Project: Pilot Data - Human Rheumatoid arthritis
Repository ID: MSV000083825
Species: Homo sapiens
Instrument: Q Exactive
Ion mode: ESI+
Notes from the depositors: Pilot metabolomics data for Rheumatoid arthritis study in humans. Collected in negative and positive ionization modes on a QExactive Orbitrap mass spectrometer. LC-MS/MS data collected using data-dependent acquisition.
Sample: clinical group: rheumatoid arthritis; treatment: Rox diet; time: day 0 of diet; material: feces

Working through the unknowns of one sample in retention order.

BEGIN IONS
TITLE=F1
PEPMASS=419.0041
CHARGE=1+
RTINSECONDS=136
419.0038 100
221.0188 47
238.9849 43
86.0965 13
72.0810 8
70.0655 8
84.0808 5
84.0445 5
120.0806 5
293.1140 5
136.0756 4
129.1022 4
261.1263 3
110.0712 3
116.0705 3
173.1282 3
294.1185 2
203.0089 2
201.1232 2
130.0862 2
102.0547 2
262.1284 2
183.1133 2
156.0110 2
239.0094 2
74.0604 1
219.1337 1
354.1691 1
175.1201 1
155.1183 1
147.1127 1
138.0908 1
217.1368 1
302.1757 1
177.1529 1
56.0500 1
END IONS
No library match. Formula: undetermined. Fragments with one fitting formula: 173.1282 C8H17N2O2+, 136.0756 C8H10NO+, 129.1022 C6H13N2O+, 120.0806 C8H10N+, 116.0705 C5H10NO2+, 110.0712 C5H8N3+, 86.0965 C5H12N+, 84.0808 C5H10N+, 84.0445 C4H6NO+, 72.0810 C4H10N+, 70.0655 C4H8N+.

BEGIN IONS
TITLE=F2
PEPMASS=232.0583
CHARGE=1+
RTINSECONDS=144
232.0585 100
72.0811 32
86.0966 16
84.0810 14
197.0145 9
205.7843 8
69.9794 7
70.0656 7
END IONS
The ion is C10H11NNaO4+. Another ion of the same compound would help confirm this.

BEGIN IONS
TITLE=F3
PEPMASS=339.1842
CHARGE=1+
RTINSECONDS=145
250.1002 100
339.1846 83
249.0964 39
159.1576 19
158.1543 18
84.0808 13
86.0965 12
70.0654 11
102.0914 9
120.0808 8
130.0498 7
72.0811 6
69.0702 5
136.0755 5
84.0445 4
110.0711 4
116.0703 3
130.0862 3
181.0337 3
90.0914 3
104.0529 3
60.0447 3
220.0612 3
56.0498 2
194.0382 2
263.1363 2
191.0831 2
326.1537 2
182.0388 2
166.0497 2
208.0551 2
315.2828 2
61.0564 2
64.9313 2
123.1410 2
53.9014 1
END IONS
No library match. Formula: undetermined. Fragments with one fitting formula: 158.1543 C9H20NO+, 130.0498 C5H8NO3+, 120.0808 C8H10N+, 102.0914 C5H12NO+, 86.0965 C5H12N+, 84.0808 C5H10N+, 72.0811 C4H10N+, 70.0654 C4H8N+, 69.0702 C5H9+.

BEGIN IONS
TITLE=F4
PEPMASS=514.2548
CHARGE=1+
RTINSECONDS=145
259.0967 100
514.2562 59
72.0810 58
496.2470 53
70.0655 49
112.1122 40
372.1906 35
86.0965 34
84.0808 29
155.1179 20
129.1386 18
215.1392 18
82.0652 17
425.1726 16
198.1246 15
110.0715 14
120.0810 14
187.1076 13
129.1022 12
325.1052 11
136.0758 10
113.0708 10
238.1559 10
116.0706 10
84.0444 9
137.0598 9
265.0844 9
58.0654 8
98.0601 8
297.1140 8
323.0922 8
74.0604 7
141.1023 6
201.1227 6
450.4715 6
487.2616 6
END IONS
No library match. Formula: undetermined. Fragments with one fitting formula: 155.1179 C8H15N2O+, 141.1023 C7H13N2O+, 137.0598 C8H9O2+, 136.0758 C8H10NO+, 129.1386 C7H17N2+, 129.1022 C6H13N2O+, 120.0810 C8H10N+, 116.0706 C5H10NO2+, 113.0708 C5H9N2O+, 112.1122 C7H14N+, 110.0715 C5H8N3+, 98.0601 C5H8NO+, 86.0965 C5H12N+, 84.0808 C5H10N+, 84.0444 C4H6NO+, 82.0652 C5H8N+, 74.0604 C3H8NO+, 72.0810 C4H10N+, 70.0655 C4H8N+, 58.0654 C3H8N+.

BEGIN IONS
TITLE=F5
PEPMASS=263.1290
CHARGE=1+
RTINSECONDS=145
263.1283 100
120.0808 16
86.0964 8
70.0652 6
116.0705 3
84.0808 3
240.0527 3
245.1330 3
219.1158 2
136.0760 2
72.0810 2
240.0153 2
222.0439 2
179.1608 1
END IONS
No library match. Ranked ion formulas (unconfirmed): C16H15N4+, score 0.34. Fragments with one fitting formula: 120.0808 C8H10N+, 84.0808 C5H10N+, 72.0810 C4H10N+, 70.0652 C4H8N+.

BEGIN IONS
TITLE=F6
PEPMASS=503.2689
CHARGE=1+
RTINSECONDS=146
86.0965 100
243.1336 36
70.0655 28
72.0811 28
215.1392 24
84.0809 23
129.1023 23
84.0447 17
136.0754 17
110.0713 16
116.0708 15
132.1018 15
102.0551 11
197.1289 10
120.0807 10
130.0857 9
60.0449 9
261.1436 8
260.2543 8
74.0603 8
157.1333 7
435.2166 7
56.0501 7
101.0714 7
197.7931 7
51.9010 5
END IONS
Likely formula C22H38N4O9 ([M+H]+, ion C22H39N4O9+). Confidence 0.72.
Annotated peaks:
- 56.0501 C3H6N+
- 60.0449 C2H6NO+
- 70.0655 C4H8N+
- 72.0811 C4H10N+
- 74.0603 C3H8NO+
- 84.0447 C4H6NO+
- 84.0809 C5H10N+
- 86.0965 C5H12N+
- 101.0714 C4H9N2O+
- 102.0551 C4H8NO2+
- 110.0713 C5H8N3+
- 116.0708 C5H10NO2+
- 120.0807 C8H10N+
- 129.1023 C6H13N2O+
- 130.0857 C6H12NO2+
- 132.1018 C6H14NO2+
- 136.0754 C8H10NO+
- 157.1333 C8H17N2O+
- 197.1289 C10H17N2O2+
- 215.1392 C10H19N2O3+
- 243.1336 C11H19N2O4+
- 261.1436 C11H21N2O5+
Chance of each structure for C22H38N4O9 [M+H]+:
- CC(C)CC(N)C(=O)NC(CCC(=O)O)C(=O)NC(CCC(=O)O)C(=O)NC(CC(C)C)C(=O)O, p=13%
- not listed, p=87%

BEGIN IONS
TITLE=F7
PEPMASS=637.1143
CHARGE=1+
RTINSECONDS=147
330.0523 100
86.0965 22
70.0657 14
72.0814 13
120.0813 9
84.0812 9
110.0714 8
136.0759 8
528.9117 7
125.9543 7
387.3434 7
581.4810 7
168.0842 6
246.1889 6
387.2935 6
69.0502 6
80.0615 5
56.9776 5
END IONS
[2M+Na]+ of C13H13N3O4S; best candidate, uncertain: N-[4-[(3-hydroxy-2-pyridinyl)sulfamoyl]phenyl]acetamide, CC(=O)Nc1ccc(S(=O)(=O)Nc2ncccc2O)cc1. Another ion of the same compound would help confirm this. Confidence 0.59.
Annotated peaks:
- 56.9776 H2NaS+
- 70.0657 C4H8N+
- 72.0814 C4H10N+
- 84.0812 C5H10N+
- 86.0965 C5H12N+
- 110.0714 C5H8N3+
- 120.0813 C8H10N+
- 136.0759 C8H10NO+
- 168.0842 C9H14NS+

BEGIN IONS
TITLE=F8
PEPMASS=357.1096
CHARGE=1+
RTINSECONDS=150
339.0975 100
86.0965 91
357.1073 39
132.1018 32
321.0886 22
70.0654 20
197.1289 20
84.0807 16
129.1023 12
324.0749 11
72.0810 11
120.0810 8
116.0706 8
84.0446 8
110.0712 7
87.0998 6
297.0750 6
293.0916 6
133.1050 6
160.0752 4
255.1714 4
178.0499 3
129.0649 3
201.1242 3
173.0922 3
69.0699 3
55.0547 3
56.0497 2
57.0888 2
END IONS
Likely formula C18H16N2O6 ([M+H]+, ion C18H17N2O6+).

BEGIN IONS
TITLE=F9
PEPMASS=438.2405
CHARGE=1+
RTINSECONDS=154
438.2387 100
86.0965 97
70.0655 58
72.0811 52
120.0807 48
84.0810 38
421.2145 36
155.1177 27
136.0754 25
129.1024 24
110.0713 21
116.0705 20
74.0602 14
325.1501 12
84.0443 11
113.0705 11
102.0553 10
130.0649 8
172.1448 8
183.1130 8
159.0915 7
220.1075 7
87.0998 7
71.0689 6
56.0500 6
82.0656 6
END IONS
Tentatively Lunarine, O=C1CCC23C=CC(=O)NCCCCNCCCNC(=O)C=Cc4ccc(c2c4)OC3C1 or a related isomer (C25H31N3O4, [M+H]+). Confidence 0.51.
Annotated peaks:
- 56.0500 C3H6N+
- 70.0655 C4H8N+
- 72.0811 C4H10N+
- 74.0602 C3H8NO+
- 82.0656 C5H8N+
- 84.0443 C4H6NO+
- 84.0810 C5H10N+
- 86.0965 C5H12N+
- 102.0553 C4H8NO2+
- 110.0713 C5H8N3+
- 113.0705 C5H9N2O+
- 116.0705 C5H10NO2+
- 120.0807 C8H10N+
- 129.1024 C6H13N2O+
- 130.0649 C9H8N+
- 136.0754 C8H10NO+
- 155.1177 C8H15N2O+
- 159.0915 C10H11N2+
- 172.1448 C8H18N3O+
- 183.1130 C9H15N2O2+
- 220.1075 C11H14N3O2+
- 438.2387 C25H32N3O4+ (precursor)
Chance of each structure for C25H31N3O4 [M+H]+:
- Lunarine, O=C1CCC23C=CC(=O)NCCCCNCCCNC(=O)C=Cc4ccc(c2c4)OC3C1, p=25%
- not listed, p=75%

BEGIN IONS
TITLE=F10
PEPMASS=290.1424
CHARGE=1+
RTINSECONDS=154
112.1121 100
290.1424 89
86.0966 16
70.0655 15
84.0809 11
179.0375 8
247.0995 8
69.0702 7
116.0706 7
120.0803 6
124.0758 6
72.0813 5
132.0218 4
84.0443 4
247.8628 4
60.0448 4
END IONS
The ion is C16H21ClN3+. Confidence 0.92.
Annotated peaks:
- 69.0702 C5H9+
- 70.0655 C4H8N+
- 72.0813 C4H10N+
- 84.0809 C5H10N+
- 86.0966 C5H12N+
- 112.1121 C7H14N+
- 120.0803 C8H10N+
- 179.0375 C9H8ClN2+
- 247.0995 C14H16ClN2+ loss of C2H5N
- 290.1424 C16H21ClN3+ (precursor)
Chance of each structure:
- Cletoquine, CC(CCCNCCO)Nc1ccnc2cc(Cl)ccc12 as [M+H-H2O]+, p=30%
- C=CNCCCC(C)Nc1ccnc2cc(Cl)ccc12 as [M+H]+ (in silico), p=5%
- not listed, p=65%

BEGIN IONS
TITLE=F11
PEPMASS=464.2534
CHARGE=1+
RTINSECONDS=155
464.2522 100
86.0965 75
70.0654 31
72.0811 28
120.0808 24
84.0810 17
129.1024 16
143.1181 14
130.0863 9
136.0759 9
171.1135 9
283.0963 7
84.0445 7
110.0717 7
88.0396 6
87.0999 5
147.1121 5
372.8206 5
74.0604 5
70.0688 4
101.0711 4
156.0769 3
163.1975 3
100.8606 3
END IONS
Likely formula C25H35N3O4 ([M+Na]+, ion C25H35N3NaO4+). Another ion of the same compound would help confirm this. Confidence 0.71.
Annotated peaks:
- 70.0654 C4H8N+
- 72.0811 C4H10N+
- 74.0604 C3H8NO+
- 84.0445 C4H6NO+
- 84.0810 C5H10N+
- 86.0965 C5H12N+
- 88.0396 C3H6NO2+
- 101.0711 C4H9N2O+
- 110.0717 C5H8N3+
- 120.0808 C8H10N+
- 129.1024 C6H13N2O+
- 130.0863 C6H12NO2+
- 136.0759 C8H10NO+
- 143.1181 C7H15N2O+
- 147.1121 C6H15N2O2+
- 156.0769 C6H10N3O2+
- 283.0963 C17H15O4+
- 464.2522 C25H35N3NaO4+ (precursor)

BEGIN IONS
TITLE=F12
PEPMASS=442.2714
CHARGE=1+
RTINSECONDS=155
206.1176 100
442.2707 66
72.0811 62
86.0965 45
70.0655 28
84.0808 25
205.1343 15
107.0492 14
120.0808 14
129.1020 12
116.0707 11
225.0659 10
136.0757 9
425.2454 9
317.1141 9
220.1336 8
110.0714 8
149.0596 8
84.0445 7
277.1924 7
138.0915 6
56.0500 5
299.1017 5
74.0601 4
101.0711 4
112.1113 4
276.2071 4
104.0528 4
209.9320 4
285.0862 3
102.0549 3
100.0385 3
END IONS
Likely formula C25H35N3O4 ([M+H]+, ion C25H36N3O4+). Confidence 0.83.
Annotated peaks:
- 56.0500 C3H6N+
- 70.0655 C4H8N+
- 72.0811 C4H10N+
- 74.0601 C3H8NO+
- 84.0445 C4H6NO+
- 84.0808 C5H10N+
- 86.0965 C5H12N+
- 101.0711 C4H9N2O+
- 107.0492 C7H7O+
- 110.0714 C5H8N3+
- 116.0707 C5H10NO2+
- 120.0808 C8H10N+
- 129.1020 C6H13N2O+
- 136.0757 C8H10NO+
- 138.0915 C8H12NO+
- 149.0596 C9H9O2+
- 205.1343 C12H17N2O+
- 206.1176 C12H16NO2+
- 220.1336 C13H18NO2+
- 225.0659 C13H9N2O2+
- 299.1017 C16H15N2O4+
- 442.2707 C25H36N3O4+ (precursor)
Chance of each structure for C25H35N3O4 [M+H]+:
- NCCCCN(CCCNC(=O)CCc1ccc(O)cc1)C(=O)CCc1ccc(O)cc1 (in silico), p=9%
- O=C(CCc1ccc(O)cc1)NCCCCNCCCNC(=O)CCc1ccc(O)cc1 (in silico), p=5%
- not listed, p=86%

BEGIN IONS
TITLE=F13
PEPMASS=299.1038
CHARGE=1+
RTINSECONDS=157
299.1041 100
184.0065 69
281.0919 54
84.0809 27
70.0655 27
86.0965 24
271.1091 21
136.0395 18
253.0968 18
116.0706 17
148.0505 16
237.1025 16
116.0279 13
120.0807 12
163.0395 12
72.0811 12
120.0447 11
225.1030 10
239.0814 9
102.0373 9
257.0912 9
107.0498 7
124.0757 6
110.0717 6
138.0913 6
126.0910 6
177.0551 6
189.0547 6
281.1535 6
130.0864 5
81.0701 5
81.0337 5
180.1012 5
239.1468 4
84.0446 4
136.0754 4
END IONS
The ion is C16H15N2O4+.

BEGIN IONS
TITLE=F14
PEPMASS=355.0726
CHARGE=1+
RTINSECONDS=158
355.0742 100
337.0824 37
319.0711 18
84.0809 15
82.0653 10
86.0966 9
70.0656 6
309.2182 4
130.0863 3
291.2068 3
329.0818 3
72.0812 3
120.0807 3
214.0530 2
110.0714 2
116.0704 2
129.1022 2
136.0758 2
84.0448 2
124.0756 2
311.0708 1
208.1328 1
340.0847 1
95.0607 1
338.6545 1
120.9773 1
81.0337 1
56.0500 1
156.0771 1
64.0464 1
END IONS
The ion is C16H16N2NaO4S+. Another ion of the same compound would help confirm this.

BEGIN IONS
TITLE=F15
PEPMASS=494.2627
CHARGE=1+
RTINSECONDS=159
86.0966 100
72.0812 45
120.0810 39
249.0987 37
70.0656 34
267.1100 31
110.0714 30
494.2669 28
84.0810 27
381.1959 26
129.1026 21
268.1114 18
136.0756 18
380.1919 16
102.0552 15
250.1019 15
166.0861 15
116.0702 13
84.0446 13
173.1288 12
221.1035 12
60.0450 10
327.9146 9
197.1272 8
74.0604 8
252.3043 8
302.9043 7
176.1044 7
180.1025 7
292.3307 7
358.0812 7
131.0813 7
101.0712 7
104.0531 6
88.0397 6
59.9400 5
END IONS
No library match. Formula: undetermined. Fragments with one fitting formula: 173.1288 C8H17N2O2+, 136.0756 C8H10NO+, 131.0813 C5H11N2O2+, 129.1026 C6H13N2O+, 120.0810 C8H10N+, 116.0702 C5H10NO2+, 110.0714 C5H8N3+, 102.0552 C4H8NO2+, 101.0712 C4H9N2O+, 88.0397 C3H6NO2+, 86.0966 C5H12N+, 84.0810 C5H10N+, 84.0446 C4H6NO+, 74.0604 C3H8NO+, 72.0812 C4H10N+, 70.0656 C4H8N+, 60.0450 C2H6NO+.
